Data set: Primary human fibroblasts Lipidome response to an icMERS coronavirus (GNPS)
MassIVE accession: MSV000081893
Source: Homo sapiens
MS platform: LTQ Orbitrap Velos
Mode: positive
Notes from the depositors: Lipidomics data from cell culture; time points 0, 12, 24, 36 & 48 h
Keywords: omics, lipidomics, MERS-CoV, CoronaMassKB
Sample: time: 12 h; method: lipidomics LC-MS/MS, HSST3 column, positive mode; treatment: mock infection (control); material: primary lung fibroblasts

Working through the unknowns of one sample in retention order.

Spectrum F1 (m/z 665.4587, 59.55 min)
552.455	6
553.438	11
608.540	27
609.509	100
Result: Composition C42H64O4P+; not identified further. What was isolated is the M+2 isotope of that ion.

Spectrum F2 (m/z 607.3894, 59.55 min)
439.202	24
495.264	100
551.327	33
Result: Neutral losses: C4H8 to 551.327. Ion C38H56O4P+, likely [M+H]+ of C38H55O4P; structure open. Likely class: Organic phosphoric acids and derivatives. Estimated probability 0.88.
Possible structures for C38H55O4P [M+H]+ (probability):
16% CC(C)(C)c1ccc(OP(=O)(Oc2ccc(C(C)(C)C)cc2C(C)(C)C)Oc2ccc(C(C)(C)C)cc2C(C)(C)C)cc1 (in silico)
4% (2-tert-butylphenyl) bis(2,4-ditert-butylphenyl) phosphate, CC(C)(C)c1ccc(OP(=O)(Oc2ccccc2C(C)(C)C)Oc2ccc(C(C)(C)C)cc2C(C)(C)C)c(C(C)(C)C)c1
80% other

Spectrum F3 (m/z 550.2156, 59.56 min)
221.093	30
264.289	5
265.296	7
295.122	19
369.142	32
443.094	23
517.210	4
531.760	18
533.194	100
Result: Reads as siloxane background ion. This scan alone may not settle the call. Estimated probability 0.93.

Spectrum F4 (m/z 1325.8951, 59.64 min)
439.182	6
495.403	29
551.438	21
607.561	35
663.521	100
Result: Composition C84H127O8P2+; not identified further. Another ion of the same compound would help confirm this. Much of the strong signal is not assigned to this ion.

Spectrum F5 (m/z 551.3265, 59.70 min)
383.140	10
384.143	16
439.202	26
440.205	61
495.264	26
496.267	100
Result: Neutral losses: C4H8 to 495.264. No formula scored well. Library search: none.

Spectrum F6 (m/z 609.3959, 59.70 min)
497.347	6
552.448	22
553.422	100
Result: Ion formula probably C38H56O4P+. What was isolated is the M+2 isotope of that ion.

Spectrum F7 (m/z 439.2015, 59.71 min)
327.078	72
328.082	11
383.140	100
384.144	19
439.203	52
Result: Neutral losses: C4H8 to 383.140. Ion C26H32O4P+, likely [M+H]+ of C26H31O4P; structure open. Estimated probability 0.78.
Possible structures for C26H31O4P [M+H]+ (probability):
30% bis(4-tert-butylphenyl) phenyl phosphate, CC(C)(C)c1ccc(OP(=O)(Oc2ccccc2)Oc2ccc(C(C)(C)C)cc2)cc1
12% bis(2-tert-butylphenyl) phenyl phosphate, CC(C)(C)c1ccccc1OP(=O)(Oc1ccccc1)Oc1ccccc1C(C)(C)C
3% (2,4-ditert-butylphenyl) diphenyl phosphate, CC(C)(C)c1ccc(OP(=O)(Oc2ccccc2)Oc2ccccc2)c(C(C)(C)C)c1
55% other

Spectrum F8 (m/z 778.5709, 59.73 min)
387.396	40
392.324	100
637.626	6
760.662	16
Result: Composition C45H81NO7P+; not identified further. This scan alone may not settle the call.

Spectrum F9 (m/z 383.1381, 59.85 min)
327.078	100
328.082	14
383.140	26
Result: Ion C22H24O4P+, likely [M+H]+ of C22H23O4P; structure open. This scan alone may not settle the call. Estimated probability 0.82.
Possible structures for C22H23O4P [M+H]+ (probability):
25% (2-tert-butylphenyl) diphenyl phosphate, CC(C)(C)c1ccccc1OP(=O)(Oc1ccccc1)Oc1ccccc1
18% (4-tert-butylphenyl) diphenyl phosphate, CC(C)(C)c1ccc(OP(=O)(Oc2ccccc2)Oc2ccccc2)cc1
57% other

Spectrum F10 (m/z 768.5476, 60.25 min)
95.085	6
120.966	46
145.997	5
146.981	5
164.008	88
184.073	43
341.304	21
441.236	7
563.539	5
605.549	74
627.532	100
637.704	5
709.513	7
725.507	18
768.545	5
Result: Neutral losses: C2H8NO4P to 627.532. Small ions: 95.085 C7H11+. No formula scored well. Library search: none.

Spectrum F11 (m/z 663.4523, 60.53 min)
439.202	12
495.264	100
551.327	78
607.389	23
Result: Neutral losses: C4H8 to 607.389. [M+H]+ of C42H63O4P; probably Tris(2,4-di-tert-butylphenyl)phosphate, CC(C)(C)c1ccc(OP(=O)(Oc2ccc(C(C)(C)C)cc2C(C)(C)C)Oc2ccc(C(C)(C)C)cc2C(C)(C)C)c(C(C)(C)C)c1 or a near isomer. Likely class: Organic phosphoric acids and derivatives. Estimated probability 0.75.
Possible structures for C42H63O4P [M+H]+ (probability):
40% Tris(2,4-di-tert-butylphenyl)phosphate, CC(C)(C)c1ccc(OP(=O)(Oc2ccc(C(C)(C)C)cc2C(C)(C)C)Oc2ccc(C(C)(C)C)cc2C(C)(C)C)c(C(C)(C)C)c1
4% tris(3,5-ditert-butylphenyl) phosphate, CC(C)(C)c1cc(OP(=O)(Oc2cc(C(C)(C)C)cc(C(C)(C)C)c2)Oc2cc(C(C)(C)C)cc(C(C)(C)C)c2)cc(C(C)(C)C)c1
56% other

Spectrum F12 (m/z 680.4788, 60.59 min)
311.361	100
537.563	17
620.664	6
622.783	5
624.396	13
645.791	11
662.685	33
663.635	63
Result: Ion formula probably C42H67NO4P+. Another ion of the same compound would help confirm this. Much of the strong signal is not assigned to this ion.

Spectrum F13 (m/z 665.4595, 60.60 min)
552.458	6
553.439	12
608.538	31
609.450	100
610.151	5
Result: Ion formula probably C42H64O4P+. What was isolated is the M+2 isotope of that ion.

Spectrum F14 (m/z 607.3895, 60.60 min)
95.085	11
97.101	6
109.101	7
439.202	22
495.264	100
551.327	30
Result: Neutral losses: C4H8 to 551.327. Ion C38H56O4P+, likely [M+H]+ of C38H55O4P; structure open. Estimated probability 0.81.
Possible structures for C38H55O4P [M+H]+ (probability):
15% CC(C)(C)c1ccc(OP(=O)(Oc2ccc(C(C)(C)C)cc2C(C)(C)C)Oc2ccc(C(C)(C)C)cc2C(C)(C)C)cc1 (in silico)
6% (2-tert-butylphenyl) bis(2,4-ditert-butylphenyl) phosphate, CC(C)(C)c1ccc(OP(=O)(Oc2ccccc2C(C)(C)C)Oc2ccc(C(C)(C)C)cc2C(C)(C)C)c(C(C)(C)C)c1
79% other

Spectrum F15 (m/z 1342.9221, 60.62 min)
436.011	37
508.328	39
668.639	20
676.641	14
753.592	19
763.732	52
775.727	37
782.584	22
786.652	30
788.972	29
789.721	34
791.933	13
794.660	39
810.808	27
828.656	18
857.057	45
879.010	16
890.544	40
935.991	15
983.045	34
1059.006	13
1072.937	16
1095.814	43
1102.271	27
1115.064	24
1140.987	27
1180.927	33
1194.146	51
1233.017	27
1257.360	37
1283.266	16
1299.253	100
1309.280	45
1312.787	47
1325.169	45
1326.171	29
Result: Ion formula probably C84H130NO8P2+. Another ion of the same compound would help confirm this. Much of the strong signal is not assigned to this ion.

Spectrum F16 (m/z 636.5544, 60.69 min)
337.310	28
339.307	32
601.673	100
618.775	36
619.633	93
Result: Reads as inorganic or metal-containing ion. This scan alone may not settle the call. Estimated probability 0.73.
